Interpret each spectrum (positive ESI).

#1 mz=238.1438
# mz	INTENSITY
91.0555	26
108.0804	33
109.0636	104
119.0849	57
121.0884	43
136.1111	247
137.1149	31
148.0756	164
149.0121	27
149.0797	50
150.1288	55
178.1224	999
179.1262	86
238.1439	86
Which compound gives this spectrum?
Likely formula C13H19NO3 ([M+H]+, ion C13H20NO3+). RT 325 s.
Peak formulas, by exact mass: 238.1439 = C13H20NO3+ (precursor); 178.1224 = C11H16NO+; 148.0756 = C9H10NO+; 136.1111 = C9H14N+; 119.0849 = C9H11+; 109.0636 = C7H9O+

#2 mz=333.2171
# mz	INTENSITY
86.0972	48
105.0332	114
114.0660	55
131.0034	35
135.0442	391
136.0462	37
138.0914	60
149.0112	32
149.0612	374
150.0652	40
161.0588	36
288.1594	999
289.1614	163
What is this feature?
Best ion formula, uncertain: C19H29N2O3+. RT 359 s.
Peak formulas, by exact mass: 288.1594 = C17H22NO3+; 138.0914 = C8H12NO+; 135.0442 = C8H7O2+; 105.0332 = C7H5O+; 86.0972 = C5H12N+

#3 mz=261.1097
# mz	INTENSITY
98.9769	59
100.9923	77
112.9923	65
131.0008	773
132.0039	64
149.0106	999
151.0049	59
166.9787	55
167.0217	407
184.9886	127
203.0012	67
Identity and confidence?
Probably not a sample metabolite as such: calcium adduct ion, CaC7H22N2O4Na+. RT 303 s.

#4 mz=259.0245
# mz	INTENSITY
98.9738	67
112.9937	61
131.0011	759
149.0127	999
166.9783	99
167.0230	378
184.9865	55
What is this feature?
Likely metal adduct ion. RT 270 s.

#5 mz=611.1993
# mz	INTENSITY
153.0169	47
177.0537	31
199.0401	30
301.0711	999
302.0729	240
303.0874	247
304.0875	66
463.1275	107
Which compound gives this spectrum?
[M+H]+ of C28H34O15; probably Hesperidin, COc1ccc(C2CC(=O)c3c(O)cc(OC4OC(COC5OC(C)C(O)C(O)C5O)C(O)C(O)C4O)cc3O2)cc1O or a near isomer. RT 246 s.
Peak formulas, by exact mass: 301.0711 = C16H13O6+; 153.0169 = C7H5O4+
Structure candidates for C28H34O15 [M+H]+, most likely first: Hesperidin, COc1ccc(C2CC(=O)c3c(O)cc(OC4OC(COC5OC(C)C(O)C(O)C5O)C(O)C(O)C4O)cc3O2)cc1O 43%; Neohesperidin, COc1ccc(C2CC(=O)c3c(O)cc(OC4OC(CO)C(O)C(O)C4OC4OC(C)C(O)C(O)C4O)cc3O2)cc1O 11%; something else 46%

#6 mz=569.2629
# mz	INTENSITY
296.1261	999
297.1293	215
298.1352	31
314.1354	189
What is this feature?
Best ion formula, uncertain: C32H38N2NaO6+. RT 353 s.
Peak formulas, by exact mass: 314.1354 = C16H21NNaO4+

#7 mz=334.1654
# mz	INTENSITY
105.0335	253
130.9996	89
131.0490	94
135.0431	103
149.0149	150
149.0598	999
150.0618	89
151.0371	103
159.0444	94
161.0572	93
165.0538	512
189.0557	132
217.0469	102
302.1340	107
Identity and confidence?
Ion formula C18H24NO5+; adduct and structure open. Likely class: Benzodioxoles. This scan alone may not settle the call. RT 293 s.
Peak formulas, by exact mass: 165.0538 = C9H9O3+; 159.0444 = C10H7O2+; 149.0598 = C9H9O2+; 135.0431 = C8H7O2+; 131.0490 = C9H7O+; 105.0335 = C7H5O+

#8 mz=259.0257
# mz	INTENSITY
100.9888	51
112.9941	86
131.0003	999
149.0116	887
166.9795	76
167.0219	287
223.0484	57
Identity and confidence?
Likely metal adduct ion. RT 354 s.

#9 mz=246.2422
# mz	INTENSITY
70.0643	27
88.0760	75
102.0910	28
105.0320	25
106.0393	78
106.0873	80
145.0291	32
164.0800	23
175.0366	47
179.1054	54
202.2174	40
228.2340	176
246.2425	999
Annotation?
Ion formula C14H32NO2+; adduct and structure open. This scan alone may not settle the call. RT 303 s.

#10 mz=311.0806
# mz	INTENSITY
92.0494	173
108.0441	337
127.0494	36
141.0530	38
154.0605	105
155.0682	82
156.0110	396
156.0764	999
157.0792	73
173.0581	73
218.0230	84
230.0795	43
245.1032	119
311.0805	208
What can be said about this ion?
[M+H]+ of C12H14N4O4S, probably Sulfadimethoxine, COc1cc(NS(=O)(=O)c2ccc(N)cc2)nc(OC)n1. RT 262 s.
Peak formulas, by exact mass: 311.0805 = C12H15N4O4S+ (precursor); 245.1032 = C12H13N4O2+; 218.0230 = C6H8N3O4S+ (piece *S(=O)(=O)Nc1cc(OC)nc(OC)n1); 156.0764 = C6H10N3O2+ (piece *Nc1cc(OC)nc(OC)n1); 156.0110 = C6H6NO2S+ (piece *S(=O)(=O)c1ccc(N)cc1); 154.0605 = C6H8N3O2+ (piece *Nc1cc(OC)nc(OC)n1); 108.0441 = C6H6NO+; 92.0494 = C6H6N+ (piece *c1ccc(N)cc1)
Structure candidates for C12H14N4O4S [M+H]+, most likely first: Sulfadimethoxine, COc1cc(NS(=O)(=O)c2ccc(N)cc2)nc(OC)n1 79%; sulphamoprine, COc1cc(OC)nc(NS(=O)(=O)c2ccc(N)cc2)n1 9%; Sulfadoxine, COc1ncnc(NS(=O)(=O)c2ccc(N)cc2)c1OC 5%; something else 7%

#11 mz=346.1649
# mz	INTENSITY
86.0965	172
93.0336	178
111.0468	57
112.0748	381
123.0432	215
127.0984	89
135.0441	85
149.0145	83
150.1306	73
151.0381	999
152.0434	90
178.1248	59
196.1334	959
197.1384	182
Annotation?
Likely formula C19H23NO5 ([M+H]+, ion C19H24NO5+). RT 280 s.
Peak formulas, by exact mass: 196.1334 = C11H18NO2+; 151.0381 = C8H7O3+; 135.0441 = C8H7O2+; 123.0432 = C7H7O2+; 112.0748 = C6H10NO+; 93.0336 = C6H5O+; 86.0965 = C5H12N+
Structure candidates for C19H23NO5 [M+H]+, most likely first: O=C(C=CC=CC(O)C(O)c1ccc2c(c1)OCO2)N1CCCCC1 (in silico) 17%; something else 83%

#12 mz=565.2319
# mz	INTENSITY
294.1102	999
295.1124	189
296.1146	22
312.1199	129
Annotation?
Best ion formula, uncertain: C32H34N2NaO6+. RT 334 s.
Peak formulas, by exact mass: 312.1199 = C16H19NNaO4+; 294.1102 = C16H17NNaO3+

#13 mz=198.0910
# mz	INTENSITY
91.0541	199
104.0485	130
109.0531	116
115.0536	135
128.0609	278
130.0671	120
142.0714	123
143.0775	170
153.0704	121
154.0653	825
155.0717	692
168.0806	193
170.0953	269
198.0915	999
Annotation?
Best ion formula, uncertain: C13H12NO+. The call may need more than this one scan. RT 339 s.
Peak formulas, by exact mass: 198.0915 = C13H12NO+ (precursor); 170.0953 = C12H12N+; 168.0806 = C12H10N+; 155.0717 = C11H9N+•; 154.0653 = C11H8N+; 153.0704 = C12H9+; 128.0609 = C10H8+•; 115.0536 = C9H7+; 104.0485 = C7H6N+; 91.0541 = C7H7+

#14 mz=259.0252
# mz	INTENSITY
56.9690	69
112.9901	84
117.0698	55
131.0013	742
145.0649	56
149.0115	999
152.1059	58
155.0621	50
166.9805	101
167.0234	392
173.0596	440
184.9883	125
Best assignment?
Likely metal adduct ion. RT 313 s.

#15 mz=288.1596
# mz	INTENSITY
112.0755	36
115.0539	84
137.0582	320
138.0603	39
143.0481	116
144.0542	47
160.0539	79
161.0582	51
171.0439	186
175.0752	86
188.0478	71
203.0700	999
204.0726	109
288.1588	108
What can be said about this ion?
Best ion formula, uncertain: C17H22NO3+. Another ion of the same compound would help confirm this. RT 319 s.
Peak formulas, by exact mass: 288.1588 = C17H22NO3+ (precursor); 203.0700 = C12H11O3+; 175.0752 = C11H11O2+; 171.0439 = C11H7O2+; 143.0481 = C10H7O+; 115.0539 = C9H7+

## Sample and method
Source given for the study: food metagenome
Instrument: maXis
Run details: method: C18 reverse phase UHPLC, ESI positive, Bruker maXis impact HD; material: Chicken_breast_NS_as_to_cooking_method_NS_as_to_skin_eaten; setting: solid material, frozen; extract: ethanol-water (19:1); food category: food_source_complex
Project: GFOP - Food - Beverage - Data set 1
Tags: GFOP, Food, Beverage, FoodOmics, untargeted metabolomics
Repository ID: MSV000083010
